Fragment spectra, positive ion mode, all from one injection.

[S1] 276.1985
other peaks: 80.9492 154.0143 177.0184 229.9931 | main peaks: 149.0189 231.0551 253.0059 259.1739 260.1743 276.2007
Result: No formula scored well. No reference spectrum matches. Observed at 6.3 min.

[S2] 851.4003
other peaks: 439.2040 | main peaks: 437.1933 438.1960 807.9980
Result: Ion formula probably C48H60NaO12+. Confidence 0.79. Observed at 7.2 min.

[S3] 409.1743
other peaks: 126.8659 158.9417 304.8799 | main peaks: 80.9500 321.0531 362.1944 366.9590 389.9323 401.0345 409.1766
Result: The ion is C21H26N2NaO5+. This ion alone may not settle the call. Observed at 7.2 min.

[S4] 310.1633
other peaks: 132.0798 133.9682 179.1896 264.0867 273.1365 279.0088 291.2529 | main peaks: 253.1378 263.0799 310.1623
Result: Ion formula probably C14H25NNaO5+. This ion alone may not settle the call. Observed at 5.0 min.

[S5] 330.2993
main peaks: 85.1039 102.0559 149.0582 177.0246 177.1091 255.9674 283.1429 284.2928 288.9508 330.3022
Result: Ion formula probably C19H40NO3+. Observed at 7.9 min.

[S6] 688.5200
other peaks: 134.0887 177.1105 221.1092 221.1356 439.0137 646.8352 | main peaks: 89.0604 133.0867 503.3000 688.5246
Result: Ion formula probably C34H74NO12+. Observed at 9.1 min.

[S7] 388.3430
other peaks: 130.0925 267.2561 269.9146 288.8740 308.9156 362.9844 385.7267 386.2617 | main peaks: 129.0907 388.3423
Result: Ranked ion formulas (unconfirmed): C22H46NO4+ 0.19. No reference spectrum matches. Observed at 8.3 min.

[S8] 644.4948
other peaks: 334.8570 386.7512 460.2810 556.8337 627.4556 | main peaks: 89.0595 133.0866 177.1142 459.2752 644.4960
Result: Ion formula probably C32H70NO11+. Confidence 0.75. Observed at 9.1 min.
Peak assignments: 644.4960 C32H70NO11+ (precursor); 133.0866 C6H13O3+; 89.0595 C4H9O2+

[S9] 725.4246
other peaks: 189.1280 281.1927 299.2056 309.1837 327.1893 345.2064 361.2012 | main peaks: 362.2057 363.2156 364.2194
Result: Ion formula probably C42H61O10+. Confidence 0.61. Observed at 5.4 min.
Peak assignments: 363.2156 C21H31O5+; 361.2012 C21H29O5+; 345.2064 C21H29O4+; 309.1837 C21H25O2+; 281.1927 C20H25O+; 189.1280 C13H17O+

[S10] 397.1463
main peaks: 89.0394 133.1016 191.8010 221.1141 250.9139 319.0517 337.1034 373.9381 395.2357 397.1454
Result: Losses from the precursor: C6H8O6 to 221.1141. Low-mass fragments fit 133.1016 C10H13+, 89.0394 C7H5+. No formula scored well. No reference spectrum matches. Observed at 5.1 min.

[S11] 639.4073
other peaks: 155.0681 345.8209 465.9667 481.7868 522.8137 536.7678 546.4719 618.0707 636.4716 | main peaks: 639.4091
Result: Ion formula probably C33H60NaO10+. This ion alone may not settle the call. Observed at 9.0 min.

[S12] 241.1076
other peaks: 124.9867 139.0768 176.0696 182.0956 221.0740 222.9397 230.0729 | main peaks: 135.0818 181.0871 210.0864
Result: Ion formula probably C12H17O5+. Confidence 0.79. Observed at 5.0 min.
Candidates for C12H16O5 [M+H]+, with the chance of each: CMPF, CCCc1oc(CCC(=O)O)c(C(=O)O)c1C, p=11%; CC12OC(=O)C3CCC4C(O)OC(C)(O1)C4C32, p=3%; something else, p=86%
Peak assignments: 181.0871 C10H13O3+ (loss of C2H4O2); 139.0768 C8H11O2+; 135.0818 C9H11O+

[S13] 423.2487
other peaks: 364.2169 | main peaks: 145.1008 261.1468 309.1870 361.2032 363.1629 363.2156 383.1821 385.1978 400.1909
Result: Ranked ion formulas (unconfirmed): C22H35N2O6+ 0.10. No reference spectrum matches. Observed at 5.4 min.

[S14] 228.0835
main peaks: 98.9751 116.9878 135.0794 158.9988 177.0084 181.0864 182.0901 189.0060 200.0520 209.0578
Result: Losses from the precursor: C2H4 to 200.0520. No formula scored well. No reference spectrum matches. Observed at 5.3 min.

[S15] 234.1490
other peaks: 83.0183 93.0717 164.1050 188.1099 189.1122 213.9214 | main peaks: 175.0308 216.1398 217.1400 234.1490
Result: Ion formula probably C14H20NO2+. Observed at 6.5 min.

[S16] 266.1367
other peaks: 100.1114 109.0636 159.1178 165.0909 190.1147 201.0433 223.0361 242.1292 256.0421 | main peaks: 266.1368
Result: Ion formula probably C12H21NNaO4+. This ion alone may not settle the call. Observed at 5.0 min.

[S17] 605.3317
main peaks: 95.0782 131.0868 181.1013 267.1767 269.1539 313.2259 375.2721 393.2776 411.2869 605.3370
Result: Ion formula probably C33H49O10+. Class: Steroids and steroid derivatives. Confidence 0.65. Observed at 5.9 min.
Peak assignments: 605.3370 C33H49O10+ (precursor); 411.2869 C27H39O3+; 393.2776 C27H37O2+; 269.1539 C18H21O2+; 267.1767 C19H23O+; 181.1013 C14H13+; 131.0868 C10H11+

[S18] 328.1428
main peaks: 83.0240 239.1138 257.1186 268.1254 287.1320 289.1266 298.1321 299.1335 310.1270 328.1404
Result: Losses from the precursor: CH2O to 298.1321. Low-mass fragments fit 83.0240 C3H3N2O+. No formula scored well. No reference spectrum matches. Observed at 6.5 min.

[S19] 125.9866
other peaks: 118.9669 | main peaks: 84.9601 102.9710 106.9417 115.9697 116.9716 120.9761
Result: Reads as inorganic or metal-containing ion. Confidence 0.80. Observed at 8.1 min.

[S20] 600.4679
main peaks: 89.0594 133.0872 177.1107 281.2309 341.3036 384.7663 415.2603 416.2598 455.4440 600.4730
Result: The ion is C30H66NO10+. Observed at 9.1 min.

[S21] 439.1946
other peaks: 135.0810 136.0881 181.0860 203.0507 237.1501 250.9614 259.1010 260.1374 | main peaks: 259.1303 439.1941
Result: Ion formula probably C20H32NaO9+. This scan alone may not settle the call. Confidence 0.73. Observed at 5.2 min.
Peak assignments: 439.1941 C20H32NaO9+ (precursor); 259.1303 C14H20NaO3+; 259.1010 C8H19O9+; 237.1501 C14H21O3+; 181.0860 C10H13O3+; 135.0810 C9H11O+

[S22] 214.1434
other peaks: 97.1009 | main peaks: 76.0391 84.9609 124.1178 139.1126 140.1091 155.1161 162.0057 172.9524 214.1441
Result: C11H20NO3+; most likely C11H19NO3 as [M+H]+. No structure assigned. Observed at 5.3 min.

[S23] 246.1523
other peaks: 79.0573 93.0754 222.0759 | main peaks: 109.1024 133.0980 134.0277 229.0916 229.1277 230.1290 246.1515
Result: Ranked ion formulas (unconfirmed): C12H24NO2S+ 0.69. Top candidate: [M+H]+ of C12H23NO2S. If C12H24NO2S+: fragments: 229.1277 C12H21O2S+, 134.0277 C4H8NO2S+, 109.1024 C8H13+. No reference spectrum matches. Observed at 4.9 min.

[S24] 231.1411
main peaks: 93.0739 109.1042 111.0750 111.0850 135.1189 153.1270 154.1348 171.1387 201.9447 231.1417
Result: The ion is C12H23O2S+. This scan alone may not settle the call. Observed at 5.4 min.

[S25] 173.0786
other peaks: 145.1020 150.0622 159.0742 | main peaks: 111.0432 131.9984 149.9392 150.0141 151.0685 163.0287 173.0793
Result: No formula scored well. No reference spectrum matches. Observed at 6.1 min.

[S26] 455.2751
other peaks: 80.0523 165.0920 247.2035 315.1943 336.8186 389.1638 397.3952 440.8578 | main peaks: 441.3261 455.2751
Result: No formula scored well. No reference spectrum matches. Observed at 9.0 min.

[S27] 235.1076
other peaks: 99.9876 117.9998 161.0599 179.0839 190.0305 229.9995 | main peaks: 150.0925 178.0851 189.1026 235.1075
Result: C12H15N2O3+; most likely C12H14N2O3 as [M+H]+. No structure assigned. Observed at 5.0 min.

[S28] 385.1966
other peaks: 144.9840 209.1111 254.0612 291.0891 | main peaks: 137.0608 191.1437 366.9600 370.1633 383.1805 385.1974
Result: Ion formula probably C21H30NaO5+. This ion alone may not settle the call. Observed at 5.4 min.

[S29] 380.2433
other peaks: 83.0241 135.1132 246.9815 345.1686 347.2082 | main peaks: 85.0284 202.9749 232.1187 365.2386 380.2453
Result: Low-mass fragments fit 85.0284 C4H5O2+, 83.0241 C3H3N2O+. No formula scored well. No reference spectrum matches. Observed at 5.8 min.

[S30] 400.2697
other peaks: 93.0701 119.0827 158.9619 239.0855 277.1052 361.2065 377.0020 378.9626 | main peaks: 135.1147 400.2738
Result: Low-mass fragments fit 93.0701 C7H9+. No formula scored well. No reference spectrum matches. Observed at 5.4 min.

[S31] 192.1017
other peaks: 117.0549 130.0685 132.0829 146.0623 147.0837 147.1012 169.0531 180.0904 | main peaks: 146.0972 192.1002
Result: Losses from the precursor: CH2O2 to 146.0972. Low-mass fragments fit 146.0972 C10H12N+. Ranked ion formulas (unconfirmed): C11H14NO2+ 0.23. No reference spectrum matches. Observed at 5.1 min.

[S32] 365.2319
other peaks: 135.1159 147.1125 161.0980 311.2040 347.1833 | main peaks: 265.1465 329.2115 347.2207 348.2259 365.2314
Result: [M+H]+ of C21H32O5; a weak lead is Tetrahydrocortisone, CC12CCC(O)CC1CCC1C2C(=O)CC2(C)C1CCC2(O)C(=O)CO or something close to it. Confidence 0.55. Observed at 5.8 min.
Candidates for C21H32O5 [M+H]+, with the chance of each: Tetrahydrocortisone, CC12CCC(O)CC1CCC1C2C(=O)CC2(C)C1CCC2(O)C(=O)CO, p=34%; something else, p=66%
Peak assignments: 365.2314 C21H33O5+ (precursor); 347.2207 C21H31O4+ (loss of H2O); 329.2115 C21H29O3+ (loss of 2 H2O); 135.1159 C10H15+

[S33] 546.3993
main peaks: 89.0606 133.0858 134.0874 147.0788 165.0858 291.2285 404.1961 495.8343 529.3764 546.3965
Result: Ion formula probably C29H56NO8+. This scan alone may not settle the call. Observed at 9.0 min.

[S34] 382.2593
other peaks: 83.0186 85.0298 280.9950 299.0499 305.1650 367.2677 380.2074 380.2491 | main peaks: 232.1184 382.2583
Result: A weak lead: CAR 12:0;O, C19H37NO5, [M+Na]+. This ion alone may not settle the call. Confidence 0.54. Observed at 6.1 min.
Peak assignments: 382.2583 C19H37NNaO5+ (precursor); 232.1184 C10H18NO5+; 85.0298 C4H5O2+

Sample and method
Sample origin: Mus musculus
Acquired on: Bruker impact HD (Q-TOF)
Run details: material: urine; time: embryonic day 17.5
Data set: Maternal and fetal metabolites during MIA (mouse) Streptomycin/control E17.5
